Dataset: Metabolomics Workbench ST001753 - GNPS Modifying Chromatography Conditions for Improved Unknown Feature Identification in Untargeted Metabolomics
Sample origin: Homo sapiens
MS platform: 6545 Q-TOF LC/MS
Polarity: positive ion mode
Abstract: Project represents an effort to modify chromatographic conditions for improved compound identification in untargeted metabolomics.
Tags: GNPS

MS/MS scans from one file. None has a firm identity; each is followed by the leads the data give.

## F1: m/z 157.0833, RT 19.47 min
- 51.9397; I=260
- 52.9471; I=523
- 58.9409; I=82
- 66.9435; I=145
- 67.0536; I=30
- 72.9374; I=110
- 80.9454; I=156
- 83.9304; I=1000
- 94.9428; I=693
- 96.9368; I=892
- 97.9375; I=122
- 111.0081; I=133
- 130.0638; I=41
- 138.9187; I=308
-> Likely inorganic or metal-containing ion.

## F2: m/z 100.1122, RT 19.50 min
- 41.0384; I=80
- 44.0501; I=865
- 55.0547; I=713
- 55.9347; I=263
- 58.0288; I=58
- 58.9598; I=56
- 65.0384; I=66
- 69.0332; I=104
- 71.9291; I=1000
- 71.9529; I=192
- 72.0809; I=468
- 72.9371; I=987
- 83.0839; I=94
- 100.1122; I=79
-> C6H14N+; most likely C6H13N as [M+H]+. No structure assigned.

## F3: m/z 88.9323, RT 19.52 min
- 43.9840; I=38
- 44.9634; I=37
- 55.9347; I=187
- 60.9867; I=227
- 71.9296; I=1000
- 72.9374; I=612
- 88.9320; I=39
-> Likely inorganic or metal-containing ion.

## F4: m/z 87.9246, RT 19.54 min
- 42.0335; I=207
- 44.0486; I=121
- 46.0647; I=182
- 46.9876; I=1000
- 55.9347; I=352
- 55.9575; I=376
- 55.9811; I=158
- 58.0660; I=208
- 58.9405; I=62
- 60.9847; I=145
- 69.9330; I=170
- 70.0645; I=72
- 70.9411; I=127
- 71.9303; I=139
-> Likely inorganic or metal-containing ion.

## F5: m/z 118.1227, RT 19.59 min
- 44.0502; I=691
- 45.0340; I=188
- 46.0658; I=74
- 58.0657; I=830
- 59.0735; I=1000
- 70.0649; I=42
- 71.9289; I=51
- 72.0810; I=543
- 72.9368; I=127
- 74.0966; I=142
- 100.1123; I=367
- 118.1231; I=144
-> Likely N,N-Diethylethanolamine, CCN(CC)CCO (C6H15NO, [M+H]+). Likely class: Organonitrogen compounds.
Peaks: 44.0502 C2H6N+ (loss of C4H10O); 45.0340 C2H5O+ (loss of C4H11N); 46.0658 C2H8N+ (loss of C4H8O); 58.0657 C3H8N+ (loss of C3H8O); 70.0649 C4H8N+ (loss of C2H8O); 72.0810 C4H10N+ (loss of C2H6O); 74.0966 C4H12N+ (loss of C2H4O); 100.1123 C6H14N+ (loss of H2O); 118.1231 precursor
Structure candidates for C6H15NO [M+H]+, most likely first: N,N-Diethylethanolamine, CCN(CC)CCO: 80%; none of these: 20%

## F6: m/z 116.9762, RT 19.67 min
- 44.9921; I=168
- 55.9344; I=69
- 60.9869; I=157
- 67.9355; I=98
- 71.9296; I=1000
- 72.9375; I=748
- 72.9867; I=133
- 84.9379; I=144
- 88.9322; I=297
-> Likely inorganic or metal-containing ion.

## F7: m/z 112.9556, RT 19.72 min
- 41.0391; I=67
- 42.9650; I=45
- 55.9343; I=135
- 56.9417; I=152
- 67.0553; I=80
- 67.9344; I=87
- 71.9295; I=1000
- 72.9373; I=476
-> Likely inorganic or metal-containing ion.

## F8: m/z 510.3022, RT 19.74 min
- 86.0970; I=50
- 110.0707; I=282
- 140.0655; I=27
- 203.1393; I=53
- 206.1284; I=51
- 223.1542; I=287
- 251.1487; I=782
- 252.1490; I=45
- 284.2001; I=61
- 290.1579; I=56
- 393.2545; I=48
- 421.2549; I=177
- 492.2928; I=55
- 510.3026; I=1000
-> Tentatively CC(C)CC(NC(=O)CNC(=O)C(CC(C)C)NC(=O)C(N)Cc1cnc[nH]1)C(=O)NC(C)C(=O)O or a related isomer (C23H39N7O6, [M+H]+). Likely class: Polypeptides.
Peaks: 86.0970 C5H12N+; 110.0707 C5H8N3+; 203.1393 C9H19N2O3+; 206.1284 C11H16N3O+; 252.1490 C16H18N3+; 284.2001 C19H26NO+; 421.2549 C20H33N6O4+ (loss of C3H7NO2); 492.2928 C23H38N7O5+ (loss of H2O); 510.3026 precursor
Structure candidates for C23H39N7O6 [M+H]+, most likely first: CC(C)CC(NC(=O)CNC(=O)C(CC(C)C)NC(=O)C(N)Cc1cnc[nH]1)C(=O)NC(C)C(=O)O: 32%; CCC(C)C(NC(=O)C(N)Cc1cnc[nH]1)C(=O)NCC(=O)NC(CC(C)C)C(=O)NC(C)C(=O)O (in silico): 3%; none of these: 65%

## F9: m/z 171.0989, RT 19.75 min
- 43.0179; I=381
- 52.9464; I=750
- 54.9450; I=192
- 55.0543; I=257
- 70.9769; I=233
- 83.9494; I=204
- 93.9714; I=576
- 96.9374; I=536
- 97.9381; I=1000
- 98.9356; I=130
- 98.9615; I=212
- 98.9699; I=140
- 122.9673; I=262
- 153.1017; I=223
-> No annotation.

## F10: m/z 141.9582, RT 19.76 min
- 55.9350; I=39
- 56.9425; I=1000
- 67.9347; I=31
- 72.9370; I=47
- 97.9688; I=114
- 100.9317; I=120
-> Likely inorganic or metal-containing ion.

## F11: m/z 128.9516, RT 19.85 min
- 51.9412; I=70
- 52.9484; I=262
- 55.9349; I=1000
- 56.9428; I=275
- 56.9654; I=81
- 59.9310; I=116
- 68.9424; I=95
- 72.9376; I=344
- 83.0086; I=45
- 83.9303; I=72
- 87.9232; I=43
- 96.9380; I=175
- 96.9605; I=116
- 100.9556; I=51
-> Likely inorganic or metal-containing ion.

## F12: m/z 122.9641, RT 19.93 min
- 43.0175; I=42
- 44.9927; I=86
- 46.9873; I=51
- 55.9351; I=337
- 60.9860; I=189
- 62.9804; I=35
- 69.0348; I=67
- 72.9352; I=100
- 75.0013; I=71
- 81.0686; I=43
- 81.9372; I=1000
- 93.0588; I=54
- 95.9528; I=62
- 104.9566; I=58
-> Likely inorganic or metal-containing ion.

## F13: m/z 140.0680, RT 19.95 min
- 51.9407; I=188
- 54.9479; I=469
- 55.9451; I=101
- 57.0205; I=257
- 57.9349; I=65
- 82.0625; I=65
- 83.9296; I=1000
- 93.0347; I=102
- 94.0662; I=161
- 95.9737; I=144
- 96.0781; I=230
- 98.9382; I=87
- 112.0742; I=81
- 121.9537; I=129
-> Likely inorganic or metal-containing ion. A better scan would help confirm this.

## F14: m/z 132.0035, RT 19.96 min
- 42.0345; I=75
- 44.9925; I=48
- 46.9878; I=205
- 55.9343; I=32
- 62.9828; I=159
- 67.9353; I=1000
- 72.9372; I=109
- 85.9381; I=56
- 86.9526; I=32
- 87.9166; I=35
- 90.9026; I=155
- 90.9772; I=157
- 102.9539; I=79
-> Likely inorganic or metal-containing ion.

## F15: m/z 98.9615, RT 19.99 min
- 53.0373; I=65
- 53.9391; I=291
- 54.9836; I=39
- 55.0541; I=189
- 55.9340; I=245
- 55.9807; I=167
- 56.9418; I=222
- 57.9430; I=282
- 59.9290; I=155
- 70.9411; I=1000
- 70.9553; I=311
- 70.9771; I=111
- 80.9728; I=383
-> Likely inorganic or metal-containing ion.

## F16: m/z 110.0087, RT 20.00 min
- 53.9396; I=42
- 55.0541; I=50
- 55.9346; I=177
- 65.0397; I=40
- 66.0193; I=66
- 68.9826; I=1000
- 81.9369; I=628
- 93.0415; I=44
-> Likely inorganic or metal-containing ion.

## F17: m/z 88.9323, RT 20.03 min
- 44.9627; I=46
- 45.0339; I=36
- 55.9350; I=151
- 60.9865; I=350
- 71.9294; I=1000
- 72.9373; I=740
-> Likely inorganic or metal-containing ion.

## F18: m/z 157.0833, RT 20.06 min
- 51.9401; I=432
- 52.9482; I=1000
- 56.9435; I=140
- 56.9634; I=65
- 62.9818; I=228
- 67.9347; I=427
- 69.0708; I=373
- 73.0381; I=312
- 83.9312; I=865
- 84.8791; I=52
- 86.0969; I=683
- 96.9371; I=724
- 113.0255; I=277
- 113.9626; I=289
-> Likely inorganic or metal-containing ion.

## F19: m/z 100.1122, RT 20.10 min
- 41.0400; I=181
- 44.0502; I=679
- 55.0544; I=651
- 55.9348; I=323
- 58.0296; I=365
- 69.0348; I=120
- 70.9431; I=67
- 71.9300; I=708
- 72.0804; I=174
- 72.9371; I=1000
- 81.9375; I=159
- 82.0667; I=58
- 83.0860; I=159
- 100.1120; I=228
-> C6H14N+; most likely C6H13N as [M+H]+. No structure assigned. Some main peaks are unassigned, so the spectrum may be mixed.

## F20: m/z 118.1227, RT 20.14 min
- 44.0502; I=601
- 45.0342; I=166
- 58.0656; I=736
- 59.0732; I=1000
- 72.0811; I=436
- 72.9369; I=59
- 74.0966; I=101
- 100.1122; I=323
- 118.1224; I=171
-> Likely N,N-Diethylethanolamine, CCN(CC)CCO (C6H15NO, [M+H]+). Likely class: Organonitrogen compounds.
Peaks: 44.0502 C2H6N+ (loss of C4H10O); 45.0342 C2H5O+ (loss of C4H11N); 58.0656 C3H8N+ (loss of C3H8O); 72.0811 C4H10N+ (loss of C2H6O); 74.0966 C4H12N+ (loss of C2H4O); 100.1122 C6H14N+ (loss of H2O); 118.1224 precursor
Structure candidates for C6H15NO [M+H]+, most likely first: N,N-Diethylethanolamine, CCN(CC)CCO: 80%; none of these: 20%

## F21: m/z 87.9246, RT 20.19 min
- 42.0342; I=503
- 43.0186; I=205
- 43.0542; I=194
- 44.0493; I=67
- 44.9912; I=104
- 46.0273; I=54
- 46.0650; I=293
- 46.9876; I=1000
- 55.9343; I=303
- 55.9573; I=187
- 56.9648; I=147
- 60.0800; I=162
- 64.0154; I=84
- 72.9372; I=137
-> No annotation.

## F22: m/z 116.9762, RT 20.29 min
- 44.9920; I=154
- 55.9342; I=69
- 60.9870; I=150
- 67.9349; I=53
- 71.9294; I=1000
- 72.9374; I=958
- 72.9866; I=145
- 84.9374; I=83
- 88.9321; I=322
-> Likely inorganic or metal-containing ion.

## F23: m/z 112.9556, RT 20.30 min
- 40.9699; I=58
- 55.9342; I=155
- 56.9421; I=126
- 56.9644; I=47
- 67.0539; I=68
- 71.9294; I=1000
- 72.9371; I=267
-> Likely inorganic or metal-containing ion.

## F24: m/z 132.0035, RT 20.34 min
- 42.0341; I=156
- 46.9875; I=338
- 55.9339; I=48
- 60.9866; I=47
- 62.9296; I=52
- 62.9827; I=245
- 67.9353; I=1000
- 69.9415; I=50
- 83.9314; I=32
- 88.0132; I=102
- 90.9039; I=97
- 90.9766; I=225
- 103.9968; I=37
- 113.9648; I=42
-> Likely inorganic or metal-containing ion.

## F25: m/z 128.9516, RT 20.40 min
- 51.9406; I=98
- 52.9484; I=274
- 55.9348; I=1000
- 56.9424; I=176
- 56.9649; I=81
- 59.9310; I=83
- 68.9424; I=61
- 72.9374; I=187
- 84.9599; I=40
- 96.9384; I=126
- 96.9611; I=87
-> Likely inorganic or metal-containing ion.

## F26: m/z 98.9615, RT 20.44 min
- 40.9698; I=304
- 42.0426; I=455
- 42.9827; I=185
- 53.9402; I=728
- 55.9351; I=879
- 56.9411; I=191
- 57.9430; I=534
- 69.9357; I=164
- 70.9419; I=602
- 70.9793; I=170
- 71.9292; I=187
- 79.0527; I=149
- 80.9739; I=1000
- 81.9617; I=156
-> Likely inorganic or metal-containing ion.

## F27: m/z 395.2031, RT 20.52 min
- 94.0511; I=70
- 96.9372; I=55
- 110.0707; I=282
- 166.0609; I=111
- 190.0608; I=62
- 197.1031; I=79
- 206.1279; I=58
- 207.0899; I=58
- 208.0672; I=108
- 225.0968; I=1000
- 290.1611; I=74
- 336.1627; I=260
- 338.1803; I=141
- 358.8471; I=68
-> C17H27N6O5+; most likely C17H26N6O5 as [M+H]+. No structure assigned.
Peaks: 110.0707 C5H8N3+; 166.0609 C7H8N3O2+; 190.0608 C9H8N3O2+; 197.1031 C8H13N4O2+; 206.1279 C11H16N3O+; 207.0899 C14H11N2+; 225.0968 C9H13N4O3+; 290.1611 C14H20N5O2+; 338.1803 C15H24N5O4+ (loss of C2H3NO)

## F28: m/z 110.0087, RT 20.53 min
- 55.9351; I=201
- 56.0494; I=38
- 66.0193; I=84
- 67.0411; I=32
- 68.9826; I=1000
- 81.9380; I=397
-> Likely inorganic or metal-containing ion.

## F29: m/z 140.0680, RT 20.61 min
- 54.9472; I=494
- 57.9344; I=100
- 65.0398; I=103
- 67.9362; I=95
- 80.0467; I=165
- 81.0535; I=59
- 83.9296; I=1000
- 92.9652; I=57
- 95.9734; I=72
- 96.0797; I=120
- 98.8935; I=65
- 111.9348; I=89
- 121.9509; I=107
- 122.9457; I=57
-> Ion formula probably C5H11NNaO2+. This spectrum alone may not be enough to confirm it. Some main peaks are unassigned, so the spectrum may be mixed.
